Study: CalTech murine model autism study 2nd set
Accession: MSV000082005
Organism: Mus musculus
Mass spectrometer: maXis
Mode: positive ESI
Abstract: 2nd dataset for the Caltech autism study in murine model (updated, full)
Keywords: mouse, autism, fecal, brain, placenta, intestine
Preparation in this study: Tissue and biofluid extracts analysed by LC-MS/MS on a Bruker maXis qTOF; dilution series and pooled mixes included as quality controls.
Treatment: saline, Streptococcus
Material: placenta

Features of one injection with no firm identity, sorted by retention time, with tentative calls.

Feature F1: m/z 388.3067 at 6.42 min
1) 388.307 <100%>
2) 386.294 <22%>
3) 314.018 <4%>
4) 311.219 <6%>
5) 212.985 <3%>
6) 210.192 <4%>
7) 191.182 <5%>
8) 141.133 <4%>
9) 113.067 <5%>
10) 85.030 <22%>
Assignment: Ion formula probably C21H42NO5+.

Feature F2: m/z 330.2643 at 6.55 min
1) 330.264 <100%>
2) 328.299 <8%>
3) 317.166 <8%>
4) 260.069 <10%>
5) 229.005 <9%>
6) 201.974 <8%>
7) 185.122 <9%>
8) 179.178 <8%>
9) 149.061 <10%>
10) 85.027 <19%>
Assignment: Ion formula probably C18H36NO4+. A better scan would help confirm this.

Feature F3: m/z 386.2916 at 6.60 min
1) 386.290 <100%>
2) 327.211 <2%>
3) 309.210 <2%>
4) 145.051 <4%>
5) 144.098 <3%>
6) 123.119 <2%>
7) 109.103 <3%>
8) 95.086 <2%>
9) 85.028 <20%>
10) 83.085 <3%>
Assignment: Ion formula probably C21H40NO5+. A better scan would help confirm this.
Annotated peaks: 83.085 C6H11+; 85.028 C4H5O2+; 95.086 C7H11+; 386.290 precursor

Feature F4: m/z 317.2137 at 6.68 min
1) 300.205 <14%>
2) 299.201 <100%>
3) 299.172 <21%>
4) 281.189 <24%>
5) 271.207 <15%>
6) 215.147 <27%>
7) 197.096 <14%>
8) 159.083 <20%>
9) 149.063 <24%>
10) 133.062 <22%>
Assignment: Ion formula probably C20H29O3+. Some main peaks are unassigned, so the spectrum may be mixed.

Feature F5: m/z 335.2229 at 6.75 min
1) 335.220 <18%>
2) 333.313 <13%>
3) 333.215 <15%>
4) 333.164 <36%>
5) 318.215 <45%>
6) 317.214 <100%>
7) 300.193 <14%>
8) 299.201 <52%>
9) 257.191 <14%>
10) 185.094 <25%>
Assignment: Ion C20H31O4+, likely [M+H]+ of C20H30O4; structure open.
Annotated peaks: 257.191 C18H25O+; 299.201 C20H27O2+; 317.214 C20H29O3+; 335.220 precursor

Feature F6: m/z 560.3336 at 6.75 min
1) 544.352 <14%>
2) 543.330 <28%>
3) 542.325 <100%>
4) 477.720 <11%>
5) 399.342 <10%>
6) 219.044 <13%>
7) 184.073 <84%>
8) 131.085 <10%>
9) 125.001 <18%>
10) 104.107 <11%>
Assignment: Probably LPC 20:4;O, C28H50NO8P, as [M+H]+. A better scan would help confirm this.
Annotated peaks: 104.107 C5H14NO+; 125.001 C2H6O4P+; 131.085 C10H11+; 184.073 C9H12O4+•; 542.325 C28H49NO7P+

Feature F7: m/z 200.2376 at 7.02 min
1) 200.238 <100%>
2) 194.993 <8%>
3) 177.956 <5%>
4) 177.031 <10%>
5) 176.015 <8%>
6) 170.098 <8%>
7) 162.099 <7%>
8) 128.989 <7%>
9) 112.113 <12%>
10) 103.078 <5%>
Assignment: Ion formula probably C13H30N+.

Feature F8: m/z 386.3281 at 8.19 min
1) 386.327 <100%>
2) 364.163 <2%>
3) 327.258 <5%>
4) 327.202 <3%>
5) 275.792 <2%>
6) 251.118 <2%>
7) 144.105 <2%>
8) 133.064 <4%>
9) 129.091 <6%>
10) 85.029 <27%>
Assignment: Ion formula probably C22H44NO4+. Likely class: Fatty Acyls.
Annotated peaks: 85.029 C4H5O2+; 129.091 C7H13O2+; 386.327 precursor

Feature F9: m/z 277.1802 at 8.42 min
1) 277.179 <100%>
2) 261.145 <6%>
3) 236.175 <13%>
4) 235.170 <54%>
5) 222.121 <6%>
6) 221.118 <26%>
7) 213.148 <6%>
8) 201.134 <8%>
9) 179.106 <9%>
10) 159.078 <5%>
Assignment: Ion C17H25O3+, likely [M+H]+ of C17H24O3; structure open.
Annotated peaks: 213.148 C12H21O3+; 221.118 C13H17O3+; 235.170 C15H23O2+; 277.179 precursor

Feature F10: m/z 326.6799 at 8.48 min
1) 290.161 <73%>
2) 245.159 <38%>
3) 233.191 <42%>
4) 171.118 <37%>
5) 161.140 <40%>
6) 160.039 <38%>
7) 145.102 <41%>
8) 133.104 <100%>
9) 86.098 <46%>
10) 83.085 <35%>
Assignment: Small ions: 83.085 C6H11+.

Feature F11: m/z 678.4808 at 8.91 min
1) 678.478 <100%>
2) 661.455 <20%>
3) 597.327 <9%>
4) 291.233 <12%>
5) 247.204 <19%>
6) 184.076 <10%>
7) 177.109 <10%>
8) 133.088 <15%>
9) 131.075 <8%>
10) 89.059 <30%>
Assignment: Losses from the precursor: NH3 to 661.455. Small ions: 89.059 C4H9O2+.

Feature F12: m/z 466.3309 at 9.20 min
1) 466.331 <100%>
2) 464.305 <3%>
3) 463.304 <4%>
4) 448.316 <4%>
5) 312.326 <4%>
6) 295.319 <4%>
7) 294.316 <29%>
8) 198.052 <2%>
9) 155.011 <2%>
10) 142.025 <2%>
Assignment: Tentatively the lipid LPE O-18:1 (C23H48NO6P, [M+H]+). A better scan would help confirm this.
Annotated peaks: 155.011 C3H8O5P+; 198.052 C5H13NO5P+; 294.316 C20H40N+; 312.326 C20H42NO+; 466.331 precursor

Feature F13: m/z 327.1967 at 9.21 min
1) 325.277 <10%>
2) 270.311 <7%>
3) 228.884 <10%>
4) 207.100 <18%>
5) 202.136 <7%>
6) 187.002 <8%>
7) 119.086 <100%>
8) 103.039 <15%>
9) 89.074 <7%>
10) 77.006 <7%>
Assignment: Ion formula probably C21H27O3+.
Annotated peaks: 103.039 C4H7O3+; 119.086 C9H11+

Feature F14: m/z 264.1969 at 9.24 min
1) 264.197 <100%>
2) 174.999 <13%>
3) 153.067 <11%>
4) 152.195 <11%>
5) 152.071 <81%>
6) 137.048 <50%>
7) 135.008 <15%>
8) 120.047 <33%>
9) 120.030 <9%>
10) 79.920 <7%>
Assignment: Ion C16H26NO2+, likely [M+H]+ of C16H25NO2; structure open.
Annotated peaks: 137.048 C7H7NO2+•; 152.071 C8H10NO2+; 264.197 precursor

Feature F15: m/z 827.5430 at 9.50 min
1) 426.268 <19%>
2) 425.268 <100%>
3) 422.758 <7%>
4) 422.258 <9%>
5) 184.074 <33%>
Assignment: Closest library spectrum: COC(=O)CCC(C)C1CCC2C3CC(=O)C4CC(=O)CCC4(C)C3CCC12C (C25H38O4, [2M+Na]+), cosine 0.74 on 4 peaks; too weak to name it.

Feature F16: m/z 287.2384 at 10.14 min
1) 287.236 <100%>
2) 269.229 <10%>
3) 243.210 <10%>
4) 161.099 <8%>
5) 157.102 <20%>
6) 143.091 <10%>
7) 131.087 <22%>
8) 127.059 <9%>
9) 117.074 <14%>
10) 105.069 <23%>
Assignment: Composition C20H31O+; not identified further.

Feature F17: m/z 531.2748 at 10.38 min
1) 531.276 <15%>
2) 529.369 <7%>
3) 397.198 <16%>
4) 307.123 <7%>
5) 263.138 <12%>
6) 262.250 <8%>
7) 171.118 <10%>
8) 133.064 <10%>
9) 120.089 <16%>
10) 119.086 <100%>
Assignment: Small ions: 171.118 C13H15+, 119.086 C9H11+.

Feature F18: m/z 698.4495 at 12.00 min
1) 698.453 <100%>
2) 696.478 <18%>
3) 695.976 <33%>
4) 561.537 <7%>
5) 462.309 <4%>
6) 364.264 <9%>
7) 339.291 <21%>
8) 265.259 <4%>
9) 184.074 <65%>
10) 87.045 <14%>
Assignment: Small ions: 87.045 C4H7O2+.

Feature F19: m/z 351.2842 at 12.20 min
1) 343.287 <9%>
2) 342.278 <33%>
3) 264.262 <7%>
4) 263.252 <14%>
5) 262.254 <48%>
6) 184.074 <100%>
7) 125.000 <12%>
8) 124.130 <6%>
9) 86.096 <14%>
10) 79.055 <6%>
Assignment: Small ions: 86.096 C5H12N+, 79.055 C6H7+.

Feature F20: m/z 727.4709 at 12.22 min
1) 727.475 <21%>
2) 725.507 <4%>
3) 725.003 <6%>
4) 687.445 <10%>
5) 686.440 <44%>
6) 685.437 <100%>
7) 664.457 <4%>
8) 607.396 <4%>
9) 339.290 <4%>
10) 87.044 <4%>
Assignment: Ion formula probably C38H73KO8P+. This ion alone may not settle the call. Some main peaks are unassigned, so the spectrum may be mixed.

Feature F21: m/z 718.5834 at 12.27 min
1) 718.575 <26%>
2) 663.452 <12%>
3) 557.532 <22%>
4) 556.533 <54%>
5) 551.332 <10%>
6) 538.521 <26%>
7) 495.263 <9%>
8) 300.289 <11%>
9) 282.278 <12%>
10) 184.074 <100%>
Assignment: Losses from the precursor: C6H10O5 to 556.533, C6H12O6 to 538.521.

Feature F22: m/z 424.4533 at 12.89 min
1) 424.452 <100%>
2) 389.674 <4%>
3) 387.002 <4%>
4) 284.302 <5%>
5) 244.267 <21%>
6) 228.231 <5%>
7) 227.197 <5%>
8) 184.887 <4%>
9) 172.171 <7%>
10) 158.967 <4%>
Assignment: Small ions: 172.171 C10H22NO+.

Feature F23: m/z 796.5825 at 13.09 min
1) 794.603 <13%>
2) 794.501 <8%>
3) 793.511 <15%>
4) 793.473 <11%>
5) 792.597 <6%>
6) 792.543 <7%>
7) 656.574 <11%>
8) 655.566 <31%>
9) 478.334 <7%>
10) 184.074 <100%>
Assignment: Ion formula probably C45H83NO8P+.
Annotated peaks: 184.074 C5H15NO4P+; 478.334 C24H49NO6P+; 655.566 C43H75O4+; 656.574 C39H79NO4P+

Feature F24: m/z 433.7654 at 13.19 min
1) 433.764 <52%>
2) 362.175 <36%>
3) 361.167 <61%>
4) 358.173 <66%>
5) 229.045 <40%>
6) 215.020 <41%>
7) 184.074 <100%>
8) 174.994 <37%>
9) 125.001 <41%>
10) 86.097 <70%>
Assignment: Small ions: 86.097 C5H12N+.

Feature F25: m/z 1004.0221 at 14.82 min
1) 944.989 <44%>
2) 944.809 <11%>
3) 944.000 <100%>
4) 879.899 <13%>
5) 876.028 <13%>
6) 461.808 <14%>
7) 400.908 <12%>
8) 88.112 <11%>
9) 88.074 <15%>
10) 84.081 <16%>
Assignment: Losses from the precursor: C2H4O2 to 944.000. Small ions: 88.112 C5H14N+, 84.081 C5H10N+.
